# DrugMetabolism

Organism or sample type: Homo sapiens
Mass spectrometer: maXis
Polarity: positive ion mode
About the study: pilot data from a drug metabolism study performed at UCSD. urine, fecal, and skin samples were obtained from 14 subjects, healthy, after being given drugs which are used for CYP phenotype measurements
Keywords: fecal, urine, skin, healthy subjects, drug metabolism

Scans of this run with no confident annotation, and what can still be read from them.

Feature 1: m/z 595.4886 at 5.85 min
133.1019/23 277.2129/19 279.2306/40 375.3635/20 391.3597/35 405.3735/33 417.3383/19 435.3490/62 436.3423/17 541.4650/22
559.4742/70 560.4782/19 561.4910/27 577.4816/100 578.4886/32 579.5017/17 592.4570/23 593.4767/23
Not annotated.

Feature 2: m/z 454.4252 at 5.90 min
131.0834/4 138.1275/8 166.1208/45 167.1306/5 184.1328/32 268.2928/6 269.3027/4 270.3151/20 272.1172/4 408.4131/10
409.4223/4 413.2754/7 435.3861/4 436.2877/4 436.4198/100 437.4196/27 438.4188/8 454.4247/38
Ion formula C28H56NO3+; adduct and structure open. This scan alone may not settle the call.

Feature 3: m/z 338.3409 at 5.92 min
81.0697/3(C6H9+) 83.0867/6 111.1171/5(C8H15+) 114.0920/5(C6H12NO+) 123.1165/5(C9H15+) 128.1071/6(C7H14NO+) 135.1165/6(C10H15+) 142.1216/4(C8H16NO+ loss of C14H28) 149.1306/4 212.2029/5
240.2362/4 268.2617/5 282.2764/4 303.3045/8(C22H39+ loss of H2O + NH3) 304.3163/4 321.3151/21(C22H41O+ loss of NH3) 322.3224/8 338.3413/100(C22H44NO+ precursor)
Ion C22H44NO+, likely [M+H]+ of C22H43NO; structure open.

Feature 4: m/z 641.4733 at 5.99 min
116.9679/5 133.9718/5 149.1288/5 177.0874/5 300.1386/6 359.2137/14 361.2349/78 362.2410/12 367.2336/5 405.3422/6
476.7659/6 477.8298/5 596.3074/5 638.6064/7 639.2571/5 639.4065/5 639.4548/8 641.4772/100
Ion formula probably C40H65O6+. This scan alone may not settle the call.

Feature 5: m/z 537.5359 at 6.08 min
163.1069/2 202.0560/2 253.2692/2 263.2426/2 281.2951/39(C18H37N2+) 282.2787/100(C18H36NO+) 283.2852/22 284.2883/5 288.9427/2 299.3052/53(C18H39N2O+)
300.1429/2 300.3073/13 318.7975/2 324.8972/2 375.8774/2 489.8078/2 520.5352/2 537.5356/62(C34H69N2O2+ precursor)
Tentatively N-[2-(hexadecanoylamino)ethyl]hexadecanamide, CCCCCCCCCCCCCCCC(=O)NCCNC(=O)CCCCCCCCCCCCCCC or a related isomer (C34H68N2O2, [M+H]+).
Candidates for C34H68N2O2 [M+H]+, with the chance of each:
- N-[2-(hexadecanoylamino)ethyl]hexadecanamide, CCCCCCCCCCCCCCCC(=O)NCCNC(=O)CCCCCCCCCCCCCCC (0.66)
- none of these (0.34)

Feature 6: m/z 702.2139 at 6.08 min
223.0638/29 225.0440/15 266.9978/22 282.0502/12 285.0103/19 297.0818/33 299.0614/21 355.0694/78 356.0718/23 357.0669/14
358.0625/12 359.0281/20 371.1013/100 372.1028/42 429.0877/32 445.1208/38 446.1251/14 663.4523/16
Reads as siloxane background ion.

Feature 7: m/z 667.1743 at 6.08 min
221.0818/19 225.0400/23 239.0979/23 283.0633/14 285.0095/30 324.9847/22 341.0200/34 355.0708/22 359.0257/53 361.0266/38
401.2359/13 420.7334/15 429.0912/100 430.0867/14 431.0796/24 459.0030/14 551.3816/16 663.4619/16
Reads as siloxane background ion. This scan alone may not settle the call.

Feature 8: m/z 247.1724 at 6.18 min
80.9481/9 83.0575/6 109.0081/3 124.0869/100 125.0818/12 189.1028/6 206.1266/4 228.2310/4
The ion at 124.0869 would be the monomer if this is a proton-bound dimer.

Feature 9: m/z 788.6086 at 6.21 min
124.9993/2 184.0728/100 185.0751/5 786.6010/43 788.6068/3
Ion formula probably C44H85NO8P+. The selected precursor is its M+2 isotope peak.

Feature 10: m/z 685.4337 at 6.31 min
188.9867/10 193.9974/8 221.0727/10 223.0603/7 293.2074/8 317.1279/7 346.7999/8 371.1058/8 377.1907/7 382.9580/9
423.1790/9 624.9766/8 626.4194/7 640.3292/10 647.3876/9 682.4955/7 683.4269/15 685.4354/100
Ion formula C42H63NaO4P+; adduct and structure open. This ion alone may not settle the call.

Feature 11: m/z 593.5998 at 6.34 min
115.9614/14 141.1183/9 195.0296/12 224.0133/10 234.9714/10 252.9697/10 259.0154/11 292.2995/11(C20H38N+) 309.3263/28(C20H41N2+) 310.3091/88(C20H40NO+)
311.3095/28 312.9745/13 327.3349/49(C20H43N2O+) 328.3254/12 350.3153/10 545.4185/12 548.9993/14 593.5988/100(C38H77N2O2+ precursor)
Ion C38H77N2O2+, likely [M+H]+ of C38H76N2O2; structure open. This scan alone may not settle the call.
Candidates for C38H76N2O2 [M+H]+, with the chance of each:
- CCCCCCCCCCCCCCCCCC(=O)NCCNC(=O)CCCCCCCCCCCCCCCCC (0.31)
- CC(C)CCCCCCCCCCCCCCC(=O)NCCNC(=O)CCCCCCCCCCCCCCC(C)C (0.08)
- none of these (0.61)

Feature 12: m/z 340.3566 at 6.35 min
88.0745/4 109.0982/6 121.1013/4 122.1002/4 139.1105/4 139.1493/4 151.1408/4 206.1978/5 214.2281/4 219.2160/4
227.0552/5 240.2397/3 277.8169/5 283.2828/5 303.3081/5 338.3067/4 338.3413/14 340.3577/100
Ion formula probably C22H46NO+.

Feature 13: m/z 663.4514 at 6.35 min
219.0350/10 247.2141/15 252.0454/8 312.9474/12 424.8005/10 439.1932/23 495.2630/74(C30H40O4P+ loss of C12H24) 496.2737/35(C30H41O4P+•) 551.3335/55 552.3365/16
553.3356/10 585.3655/10 607.3423/9 607.3898/100(C38H56O4P+ loss of C4H8) 608.3956/36 610.4076/10 625.4192/10 627.4935/12
Tentatively Tris(2,4-di-tert-butylphenyl)phosphate, CC(C)(C)c1ccc(OP(=O)(Oc2ccc(C(C)(C)C)cc2C(C)(C)C)Oc2ccc(C(C)(C)C)cc2C(C)(C)C)c(C(C)(C)C)c1 or a related isomer (C42H63O4P, [M+H]+). This scan alone may not settle the call.
Candidates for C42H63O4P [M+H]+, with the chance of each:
- Tris(2,4-di-tert-butylphenyl)phosphate, CC(C)(C)c1ccc(OP(=O)(Oc2ccc(C(C)(C)C)cc2C(C)(C)C)Oc2ccc(C(C)(C)C)cc2C(C)(C)C)c(C(C)(C)C)c1 (0.40)
- none of these (0.60)

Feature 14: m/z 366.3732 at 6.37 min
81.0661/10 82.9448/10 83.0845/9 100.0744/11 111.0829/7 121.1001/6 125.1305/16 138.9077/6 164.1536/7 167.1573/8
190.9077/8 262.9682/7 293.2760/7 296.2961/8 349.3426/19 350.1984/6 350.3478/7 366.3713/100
Ion formula probably C24H48NO+. This scan alone may not settle the call.

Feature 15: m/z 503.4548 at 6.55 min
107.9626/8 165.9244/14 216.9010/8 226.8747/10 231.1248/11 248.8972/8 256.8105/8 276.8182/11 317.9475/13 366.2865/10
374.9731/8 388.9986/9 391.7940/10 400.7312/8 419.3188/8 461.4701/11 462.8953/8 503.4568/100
Ion formula C30H60N2NaO2+; adduct and structure open. This ion alone may not settle the call.

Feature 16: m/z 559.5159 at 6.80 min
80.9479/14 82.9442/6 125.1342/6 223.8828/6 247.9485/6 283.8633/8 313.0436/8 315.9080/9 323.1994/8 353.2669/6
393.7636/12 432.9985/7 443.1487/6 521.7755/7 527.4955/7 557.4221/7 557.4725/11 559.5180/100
Ion formula C34H68N2NaO2+; adduct and structure open. This ion alone may not settle the call.

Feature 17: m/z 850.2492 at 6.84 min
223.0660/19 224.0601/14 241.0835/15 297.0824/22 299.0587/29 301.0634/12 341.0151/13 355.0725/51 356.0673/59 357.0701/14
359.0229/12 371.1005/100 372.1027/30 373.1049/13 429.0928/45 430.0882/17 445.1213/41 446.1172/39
Reads as siloxane background ion. This scan alone may not settle the call.

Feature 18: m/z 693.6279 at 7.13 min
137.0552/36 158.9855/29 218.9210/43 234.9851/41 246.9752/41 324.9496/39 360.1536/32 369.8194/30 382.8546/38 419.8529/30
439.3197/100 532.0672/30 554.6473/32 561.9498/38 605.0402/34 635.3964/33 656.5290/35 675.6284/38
Reads as inorganic or metal-containing ion.

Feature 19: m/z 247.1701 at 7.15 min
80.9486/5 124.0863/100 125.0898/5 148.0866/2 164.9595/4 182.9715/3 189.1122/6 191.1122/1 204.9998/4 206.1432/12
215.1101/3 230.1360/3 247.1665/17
Ion formula probably C16H23O2+. This scan alone may not settle the call. Much of the strong signal is not assigned to this ion.

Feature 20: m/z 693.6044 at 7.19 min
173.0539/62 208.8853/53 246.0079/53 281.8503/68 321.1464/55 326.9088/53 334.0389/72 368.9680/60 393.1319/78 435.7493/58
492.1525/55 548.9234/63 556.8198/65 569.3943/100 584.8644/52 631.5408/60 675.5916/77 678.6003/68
Reads as inorganic or metal-containing ion.

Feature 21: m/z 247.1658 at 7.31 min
80.9480/9 124.0868/100(C6H10N3+ loss of C6H9N3) 125.0884/8 129.9416/4 148.0873/6(C8H10N3+ loss of C4H9N3) 163.9613/5 165.1192/11 187.9948/3 191.0233/6 206.1410/10
218.8900/5 247.1691/15
Ion formula probably C12H19N6+. This scan alone may not settle the call.

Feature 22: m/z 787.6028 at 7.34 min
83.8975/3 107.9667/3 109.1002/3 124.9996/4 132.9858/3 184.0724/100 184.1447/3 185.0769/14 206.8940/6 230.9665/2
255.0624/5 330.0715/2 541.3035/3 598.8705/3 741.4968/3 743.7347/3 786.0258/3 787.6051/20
Ion formula C44H85NO8P+; adduct and structure open. The selected precursor is its M+1 isotope peak.

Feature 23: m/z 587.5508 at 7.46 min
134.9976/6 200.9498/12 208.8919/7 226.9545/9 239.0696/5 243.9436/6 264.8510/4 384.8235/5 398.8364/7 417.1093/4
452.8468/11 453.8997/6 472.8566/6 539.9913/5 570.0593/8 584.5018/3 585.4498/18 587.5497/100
Reads as inorganic or metal-containing ion.

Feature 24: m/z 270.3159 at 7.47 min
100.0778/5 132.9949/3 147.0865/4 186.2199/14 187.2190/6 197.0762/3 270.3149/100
Ion formula C18H40N+; adduct and structure open. This scan alone may not settle the call.

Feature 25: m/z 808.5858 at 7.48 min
86.0973/9(C5H12N+) 119.0870/4 146.9832/38(C4H4O4P+) 184.0759/14(C12H10NO+) 226.9491/10 264.2338/3 422.8594/3 498.8933/4 506.3602/5(C26H53NO6P+) 603.5347/11(C39H71O4+)
604.5359/7 605.5427/5 625.5168/19 626.5296/14 637.7446/3 749.5141/26 750.5208/9 808.5844/100(C44H84NNaO8P+ precursor)
Ion formula C44H84NNaO8P+; adduct and structure open.
